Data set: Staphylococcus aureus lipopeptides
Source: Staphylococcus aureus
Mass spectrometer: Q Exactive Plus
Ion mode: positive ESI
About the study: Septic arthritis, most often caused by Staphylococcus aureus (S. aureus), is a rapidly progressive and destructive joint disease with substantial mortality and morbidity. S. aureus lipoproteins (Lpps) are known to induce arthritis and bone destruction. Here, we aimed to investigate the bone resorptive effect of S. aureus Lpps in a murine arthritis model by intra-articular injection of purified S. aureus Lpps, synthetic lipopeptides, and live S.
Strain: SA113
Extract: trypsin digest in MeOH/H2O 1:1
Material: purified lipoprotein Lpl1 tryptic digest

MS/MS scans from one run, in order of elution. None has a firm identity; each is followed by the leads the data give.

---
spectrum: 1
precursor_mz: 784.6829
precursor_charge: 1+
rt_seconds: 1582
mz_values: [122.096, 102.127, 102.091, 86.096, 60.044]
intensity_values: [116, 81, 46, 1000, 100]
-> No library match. Formula: undetermined. By mass alone: 122.096 C8H12N+, 102.127 C6H16N+, 86.096 C5H12N+, 60.044 C2H6NO+. Commonly read as 86.096 (leucine or isoleucine immonium), though other structures fit.

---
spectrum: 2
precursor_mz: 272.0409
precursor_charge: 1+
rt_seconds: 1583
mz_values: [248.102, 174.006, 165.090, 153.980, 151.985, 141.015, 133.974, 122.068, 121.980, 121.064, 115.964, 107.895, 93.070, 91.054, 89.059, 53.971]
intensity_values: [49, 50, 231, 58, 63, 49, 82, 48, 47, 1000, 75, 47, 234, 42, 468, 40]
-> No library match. Formula: undetermined. By mass alone: 121.064 C8H9O+, 93.070 C7H9+, 89.059 C4H9O2+. Commonly read as 89.059 (polyethylene glycol unit), though other structures fit.

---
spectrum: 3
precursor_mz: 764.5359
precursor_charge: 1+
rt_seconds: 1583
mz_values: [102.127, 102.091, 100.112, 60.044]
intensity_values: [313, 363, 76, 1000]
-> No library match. Formula: undetermined. By mass alone: 102.127 C6H16N+, 102.091 C5H12NO+, 100.112 C6H14N+, 60.044 C2H6NO+.

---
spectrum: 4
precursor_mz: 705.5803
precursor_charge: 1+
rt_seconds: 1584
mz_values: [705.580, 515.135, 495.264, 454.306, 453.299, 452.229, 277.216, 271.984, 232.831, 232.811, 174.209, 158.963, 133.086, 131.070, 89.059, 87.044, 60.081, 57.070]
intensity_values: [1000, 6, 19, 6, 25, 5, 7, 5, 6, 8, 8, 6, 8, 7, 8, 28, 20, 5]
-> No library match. Formula: undetermined. By mass alone: 133.086 C6H13O3+, 131.070 C6H11O3+, 89.059 C4H9O2+, 87.044 C4H7O2+, 60.081 C3H10N+, 57.070 C4H9+. Commonly read as 133.086 (polyethylene glycol unit), 89.059 (polyethylene glycol unit), though other structures fit.

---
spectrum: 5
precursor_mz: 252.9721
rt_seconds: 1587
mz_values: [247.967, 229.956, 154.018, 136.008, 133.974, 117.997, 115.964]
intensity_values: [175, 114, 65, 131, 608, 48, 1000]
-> Reads as inorganic or metal-containing ion. (p = 0.80)

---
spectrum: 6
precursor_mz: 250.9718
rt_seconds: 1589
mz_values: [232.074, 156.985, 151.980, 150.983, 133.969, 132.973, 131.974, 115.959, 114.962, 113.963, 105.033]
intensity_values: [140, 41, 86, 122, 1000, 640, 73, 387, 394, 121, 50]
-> Reads as inorganic or metal-containing ion. (p = 0.80)

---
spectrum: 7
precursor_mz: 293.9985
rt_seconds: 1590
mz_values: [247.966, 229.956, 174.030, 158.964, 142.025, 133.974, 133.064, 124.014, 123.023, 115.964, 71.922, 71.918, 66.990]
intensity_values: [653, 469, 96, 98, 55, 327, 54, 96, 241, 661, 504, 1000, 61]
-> Reads as inorganic or metal-containing ion. (p = 0.80)

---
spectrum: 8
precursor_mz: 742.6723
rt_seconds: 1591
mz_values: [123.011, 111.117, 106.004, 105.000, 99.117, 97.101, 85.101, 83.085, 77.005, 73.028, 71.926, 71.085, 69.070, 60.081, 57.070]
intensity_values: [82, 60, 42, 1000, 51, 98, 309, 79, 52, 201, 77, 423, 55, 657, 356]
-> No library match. Formula: undetermined. By mass alone: 111.117 C8H15+, 97.101 C7H13+, 85.101 C6H13+, 83.085 C6H11+, 73.028 C3H5O2+, 71.085 C5H11+, 60.081 C3H10N+, 57.070 C4H9+.

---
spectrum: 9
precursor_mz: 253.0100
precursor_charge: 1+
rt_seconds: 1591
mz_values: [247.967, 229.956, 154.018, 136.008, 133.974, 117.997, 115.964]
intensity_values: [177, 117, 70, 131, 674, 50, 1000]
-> Reads as inorganic or metal-containing ion. (p = 0.80)

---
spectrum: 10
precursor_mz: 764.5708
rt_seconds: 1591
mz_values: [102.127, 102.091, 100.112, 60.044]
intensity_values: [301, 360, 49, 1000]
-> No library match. Formula: undetermined. By mass alone: 102.127 C6H16N+, 102.091 C5H12NO+, 60.044 C2H6NO+.

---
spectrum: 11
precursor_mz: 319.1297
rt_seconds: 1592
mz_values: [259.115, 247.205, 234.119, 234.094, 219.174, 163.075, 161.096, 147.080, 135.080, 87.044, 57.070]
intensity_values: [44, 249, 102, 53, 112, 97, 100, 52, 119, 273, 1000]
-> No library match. Tentative formulas, best first: C14H24O6P+, score 0.43; C15H24ClO5+, score 0.15; C19H20NaO3+, score 0.08. By mass alone: 135.080 C9H11O+, 87.044 C4H7O2+, 57.070 C4H9+.

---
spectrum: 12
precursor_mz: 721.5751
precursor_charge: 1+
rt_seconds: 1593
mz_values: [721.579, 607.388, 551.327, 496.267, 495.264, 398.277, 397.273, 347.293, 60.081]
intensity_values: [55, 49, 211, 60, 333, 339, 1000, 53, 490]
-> Tentative composition C42H82NaO5S+. Another ion of the same compound would help confirm this. Much of the strong signal is not assigned to this ion.

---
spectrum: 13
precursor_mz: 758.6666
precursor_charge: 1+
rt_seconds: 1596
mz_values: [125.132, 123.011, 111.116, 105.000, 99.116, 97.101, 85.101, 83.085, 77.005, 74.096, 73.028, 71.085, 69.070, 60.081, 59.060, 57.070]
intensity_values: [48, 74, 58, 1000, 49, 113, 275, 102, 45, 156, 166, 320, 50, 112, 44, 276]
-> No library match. Tentative formulas, best first: C45H92NO5S+, score 0.50. By mass alone: 97.101 C7H13+, 85.101 C6H13+, 83.085 C6H11+, 74.096 C4H12N+, 73.028 C3H5O2+, 71.085 C5H11+, 60.081 C3H10N+, 57.070 C4H9+.

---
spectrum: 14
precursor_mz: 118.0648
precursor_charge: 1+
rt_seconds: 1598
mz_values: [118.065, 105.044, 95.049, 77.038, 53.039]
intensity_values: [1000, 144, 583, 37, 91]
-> Main product ions: 77.038 C6H5+, 53.039 C4H5+. Tentative composition C8H8N+.

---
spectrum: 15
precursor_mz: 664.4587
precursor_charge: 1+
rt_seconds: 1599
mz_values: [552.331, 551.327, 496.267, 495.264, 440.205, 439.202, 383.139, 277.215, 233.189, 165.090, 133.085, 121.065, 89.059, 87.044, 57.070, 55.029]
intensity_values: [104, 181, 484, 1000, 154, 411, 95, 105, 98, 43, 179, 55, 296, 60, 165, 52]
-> Tentative composition C34H66NO11+. This scan alone may not settle the call. (p = 0.67)
